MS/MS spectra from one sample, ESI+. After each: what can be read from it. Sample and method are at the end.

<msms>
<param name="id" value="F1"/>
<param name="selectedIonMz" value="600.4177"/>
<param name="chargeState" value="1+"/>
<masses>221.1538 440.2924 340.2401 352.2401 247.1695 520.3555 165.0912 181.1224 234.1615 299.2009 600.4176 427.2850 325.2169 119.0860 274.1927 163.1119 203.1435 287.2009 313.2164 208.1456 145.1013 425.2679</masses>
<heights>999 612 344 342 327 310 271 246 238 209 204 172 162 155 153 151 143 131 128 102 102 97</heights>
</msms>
Fragments with one fitting formula: 163.1119 C11H15O+, 145.1013 C11H13+, 119.0860 C9H11+. Formula candidates: C36H59NO4P+, score 0.18. tR 7.9 min.

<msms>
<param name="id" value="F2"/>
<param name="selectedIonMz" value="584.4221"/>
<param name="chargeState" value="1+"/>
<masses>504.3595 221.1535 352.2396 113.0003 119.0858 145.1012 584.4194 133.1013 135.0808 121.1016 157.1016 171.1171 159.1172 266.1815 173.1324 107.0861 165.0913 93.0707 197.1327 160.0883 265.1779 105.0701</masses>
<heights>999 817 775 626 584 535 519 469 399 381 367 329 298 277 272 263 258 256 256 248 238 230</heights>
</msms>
Fragments with one fitting formula: 173.1324 C13H17+, 171.1171 C13H15+, 165.0913 C10H13O2+, 159.1172 C12H15+, 157.1016 C12H13+, 145.1012 C11H13+, 135.0808 C9H11O+, 133.1013 C10H13+, 121.1016 C9H13+, 119.0858 C9H11+, 107.0861 C8H11+, 105.0701 C8H9+. Formula candidates: C38H54N3O2+, score 0.16. tR 8.0 min.

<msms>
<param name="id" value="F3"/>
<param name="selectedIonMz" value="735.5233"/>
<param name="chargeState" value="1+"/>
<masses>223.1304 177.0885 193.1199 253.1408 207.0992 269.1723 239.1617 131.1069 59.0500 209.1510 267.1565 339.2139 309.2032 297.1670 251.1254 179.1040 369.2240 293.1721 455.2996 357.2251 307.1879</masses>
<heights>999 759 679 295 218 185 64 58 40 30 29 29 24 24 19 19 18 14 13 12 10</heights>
<label>"" "" "" "" "" "C13H26NaO4+" "C12H24NaO3+" "C7H15O2+" "C3H7O+" "" "" "" "" "" "" "" "" "" "" "" ""</label>
</msms>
Best ion formula, uncertain: C37H76NaO12+. This ion alone may not settle the call. tR 8.0 min.

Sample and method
Source: Monarda punctata
Instrument: Orbitrap Fusion
Study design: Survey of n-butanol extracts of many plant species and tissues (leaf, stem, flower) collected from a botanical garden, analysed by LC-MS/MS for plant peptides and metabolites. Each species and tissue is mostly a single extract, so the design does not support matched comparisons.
Setting: botanical garden, adult live plants
Material: stem
Title: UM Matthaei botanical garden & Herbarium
